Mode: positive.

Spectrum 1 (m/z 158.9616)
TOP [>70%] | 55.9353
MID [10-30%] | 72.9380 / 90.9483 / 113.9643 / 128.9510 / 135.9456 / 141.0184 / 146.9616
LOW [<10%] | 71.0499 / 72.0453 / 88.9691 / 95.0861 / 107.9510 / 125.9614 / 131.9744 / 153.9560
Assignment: Probably not a sample metabolite as such: iron adduct ion, FeC3H5NO3+. (p = 0.97). RT = 0.6 min

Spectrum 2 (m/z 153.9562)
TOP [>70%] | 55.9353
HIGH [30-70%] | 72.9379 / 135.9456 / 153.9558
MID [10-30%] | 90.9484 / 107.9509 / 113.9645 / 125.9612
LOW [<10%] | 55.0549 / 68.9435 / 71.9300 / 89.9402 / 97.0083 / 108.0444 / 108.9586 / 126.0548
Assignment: Reads as inorganic or metal-containing ion. (p = 0.80). RT = 0.6 min

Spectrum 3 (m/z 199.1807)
TOP [>70%] | 74.0972 [C4H12N+]
HIGH [30-70%] | 55.9353
MID [10-30%] | 55.0551 [C4H7+] / 83.0862 [C6H11+] / 100.0763 [C5H10NO+ (C6H13N lost)] / 125.0028 / 128.9512 / 135.9453 / 146.9616 / 158.9615 / 199.1814 [precursor]
LOW [<10%] | 57.0708 [C4H9+] / 67.0551 [C5H7+] / 69.0707 [C5H9+] / 72.0452 [C3H6NO+] / 72.9380 / 81.0706 [C6H9+] / 88.9692 / 93.0707 [C7H9+] / 95.0861 [C7H11+] / 97.0081 / 106.9924 / 153.9560 / 158.0028
Assignment: Ion formula probably C11H23N2O+. (p = 0.57). RT = 0.6 min.
Structure candidates for C11H22N2O [M+H]+, most likely first: 3-cyclohexyl-1,1-diethylurea, CCN(CC)C(=O)NC1CCCCC1, p=0.35; none of these, p=0.65

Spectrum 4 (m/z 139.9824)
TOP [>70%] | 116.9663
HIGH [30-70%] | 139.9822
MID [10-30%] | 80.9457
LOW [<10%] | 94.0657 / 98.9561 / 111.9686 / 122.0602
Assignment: Reads as inorganic or metal-containing ion. (p = 0.80). RT = 0.6 min

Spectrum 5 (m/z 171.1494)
TOP [>70%] | 72.0452 [C3H6NO+ (C6H13N lost)] / 89.0716 [C3H9N2O+ (C6H10 lost)] / 171.1494 [precursor]
HIGH [30-70%] | 55.0551 [C4H7+]
MID [10-30%] | 69.0706 [C5H9+] / 83.0862 [C6H11+ (C3H8N2O lost)] / 97.0081 / 130.9668 / 148.9771
LOW [<10%] | 57.0344 [C3H5O+] / 67.0551 [C5H7+] / 71.0499 [C4H7O+] / 71.9301 / 79.0548 [C6H7+ (C3H12N2O lost)] / 83.0497 [C5H7O+ (C4H12N2 lost)] / 89.9405 / 93.0706 [C7H9+ (C2H10N2O lost)] / 97.0654 [C6H9O+ (C3H10N2 lost)] / 107.0862 [C8H11+ (CH8N2O lost)] / 107.9511 / 120.0238 / 125.9613 / 130.0080 / 148.0185
Assignment: Ion C9H19N2O+, likely [M+H]+ of C9H18N2O; structure open. (p = 0.89). RT = 0.6 min.
Structure candidates for C9H18N2O [M+H]+, most likely first: 3-Cyclohexyl-1,1-dimethylurea, CN(C)C(=O)NC1CCCCC1, p=0.37; none of these, p=0.63

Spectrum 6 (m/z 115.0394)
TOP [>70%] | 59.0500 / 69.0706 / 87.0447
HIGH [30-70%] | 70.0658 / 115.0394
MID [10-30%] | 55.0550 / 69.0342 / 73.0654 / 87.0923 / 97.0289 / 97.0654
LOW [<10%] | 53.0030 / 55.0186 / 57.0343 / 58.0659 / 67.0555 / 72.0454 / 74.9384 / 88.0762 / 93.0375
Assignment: Mass differences fit H2O to 97.0289, CO to 87.0447, CH2O2 to 69.0342. Low-mass fragments fit 97.0289 C5H5O2+, 87.0447 C4H7O2+, 69.0342 C4H5O+, 59.0500 C3H7O+, 57.0343 C3H5O+, 55.0550 C4H7+, 55.0186 C3H3O+. No formula scored well. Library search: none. RT = 0.6 min

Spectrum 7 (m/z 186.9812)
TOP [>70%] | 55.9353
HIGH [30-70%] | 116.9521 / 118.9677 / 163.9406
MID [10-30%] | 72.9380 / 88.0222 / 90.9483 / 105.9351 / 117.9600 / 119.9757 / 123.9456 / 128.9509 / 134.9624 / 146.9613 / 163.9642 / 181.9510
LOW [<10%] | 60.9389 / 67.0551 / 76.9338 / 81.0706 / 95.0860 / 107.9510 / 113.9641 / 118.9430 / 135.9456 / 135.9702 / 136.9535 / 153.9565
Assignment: Reads as inorganic or metal-containing ion. (p = 0.80). RT = 0.6 min

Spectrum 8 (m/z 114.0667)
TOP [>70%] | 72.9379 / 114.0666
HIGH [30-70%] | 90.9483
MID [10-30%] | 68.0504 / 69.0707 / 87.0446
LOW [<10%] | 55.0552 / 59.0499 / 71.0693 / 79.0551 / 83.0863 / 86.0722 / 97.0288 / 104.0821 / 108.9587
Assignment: Ion formula probably C4H8N3O+. RT = 0.6 min

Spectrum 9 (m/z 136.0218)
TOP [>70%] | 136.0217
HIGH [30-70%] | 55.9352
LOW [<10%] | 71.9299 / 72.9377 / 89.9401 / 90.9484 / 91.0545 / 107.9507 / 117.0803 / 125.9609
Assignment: Reads as inorganic or metal-containing ion. (p = 0.80). RT = 0.6 min

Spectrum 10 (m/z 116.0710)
TOP [>70%] | 70.0659 [C4H8N+ pyrrolinium (proline/pyrrolidine immonium)]
HIGH [30-70%] | 116.0710 [precursor]
MID [10-30%] | 74.9384 / 88.0762 [C4H10NO+ (CO lost)]
LOW [<10%] | 69.0342 [C4H5O+ (CH5NO lost)] / 71.0501 [C4H7O+ (CH3NO lost)] / 72.0452 [C3H6NO+ (C2H4O lost)] / 80.9455 / 93.0372
Assignment: Likely Proline, O=C(O)C1CCCN1 (C5H9NO2, [M+H]+). (p = 0.72). RT = 0.6 min.
Structure candidates for C5H9NO2 [M+H]+, most likely first: Proline, O=C(O)C1CCCN1, p=0.72; none of these, p=0.28

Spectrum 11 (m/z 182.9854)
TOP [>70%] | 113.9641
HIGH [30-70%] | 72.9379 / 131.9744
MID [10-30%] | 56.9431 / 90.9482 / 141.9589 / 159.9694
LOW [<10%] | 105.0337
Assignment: Reads as inorganic or metal-containing ion. (p = 0.80). RT = 0.6 min

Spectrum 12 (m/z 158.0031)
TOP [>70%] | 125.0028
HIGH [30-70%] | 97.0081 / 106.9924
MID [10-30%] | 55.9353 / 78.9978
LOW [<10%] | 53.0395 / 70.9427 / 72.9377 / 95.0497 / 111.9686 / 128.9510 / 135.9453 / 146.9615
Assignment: Low-mass fragments fit 53.0395 C4H5+. No formula scored well. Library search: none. RT = 0.6 min

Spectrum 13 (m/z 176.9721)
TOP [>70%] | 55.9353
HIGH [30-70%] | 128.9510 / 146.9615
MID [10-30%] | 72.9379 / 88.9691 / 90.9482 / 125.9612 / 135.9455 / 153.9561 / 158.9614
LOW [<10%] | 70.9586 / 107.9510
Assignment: Reads as inorganic or metal-containing ion. (p = 0.80). RT = 0.6 min

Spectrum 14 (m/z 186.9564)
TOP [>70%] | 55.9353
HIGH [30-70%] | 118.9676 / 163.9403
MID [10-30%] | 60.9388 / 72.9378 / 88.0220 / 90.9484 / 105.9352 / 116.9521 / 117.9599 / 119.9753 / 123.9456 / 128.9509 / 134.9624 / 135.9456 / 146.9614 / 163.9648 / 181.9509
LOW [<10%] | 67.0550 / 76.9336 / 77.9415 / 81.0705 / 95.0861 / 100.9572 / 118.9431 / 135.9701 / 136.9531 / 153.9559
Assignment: Reads as inorganic or metal-containing ion. (p = 0.80). RT = 0.6 min

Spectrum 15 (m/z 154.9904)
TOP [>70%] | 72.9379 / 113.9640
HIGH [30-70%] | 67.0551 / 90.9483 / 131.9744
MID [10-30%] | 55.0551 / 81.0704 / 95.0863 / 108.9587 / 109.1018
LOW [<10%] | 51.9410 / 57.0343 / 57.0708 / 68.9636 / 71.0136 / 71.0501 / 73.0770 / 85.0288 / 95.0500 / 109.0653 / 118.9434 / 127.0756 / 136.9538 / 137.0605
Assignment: Probably not a sample metabolite as such: iron adduct ion, FeC4H7N2O+. (p = 0.95). RT = 0.7 min

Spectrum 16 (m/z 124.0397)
TOP [>70%] | 124.0396 [precursor]
MID [10-30%] | 96.0449 [C5H6NO+ (CO lost)] / 112.0397
LOW [<10%] | 68.8897 / 103.0265
Assignment: Ion formula C6H6NO2+; adduct and structure open. This scan alone may not settle the call. (p = 0.92). RT = 0.7 min

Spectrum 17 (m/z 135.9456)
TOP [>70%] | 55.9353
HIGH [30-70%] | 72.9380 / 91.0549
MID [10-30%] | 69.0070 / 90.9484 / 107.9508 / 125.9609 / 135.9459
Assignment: Reads as inorganic or metal-containing ion. (p = 0.80). RT = 0.7 min

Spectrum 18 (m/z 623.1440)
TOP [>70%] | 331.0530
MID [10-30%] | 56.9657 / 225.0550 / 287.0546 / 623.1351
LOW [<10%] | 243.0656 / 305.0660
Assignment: Ion formula probably C20H32KN4O16+. This ion alone may not settle the call. (p = 0.53). RT = 0.9 min

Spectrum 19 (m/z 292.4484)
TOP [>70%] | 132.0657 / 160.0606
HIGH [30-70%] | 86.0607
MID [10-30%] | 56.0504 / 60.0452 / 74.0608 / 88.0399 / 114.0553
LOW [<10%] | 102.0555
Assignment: Low-mass fragments fit 88.0399 C3H6NO2+, 86.0607 C4H8NO+, 74.0608 C3H8NO+, 60.0452 C2H6NO+, 56.0504 C3H6N+. No formula scored well. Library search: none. RT = 0.9 min

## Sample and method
Organism: Mus musculus domesticus
Acquired on: Q Exactive
Material: serum
Study: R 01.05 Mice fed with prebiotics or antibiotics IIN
Tags: Mice serum, antibiotics, prebiotics
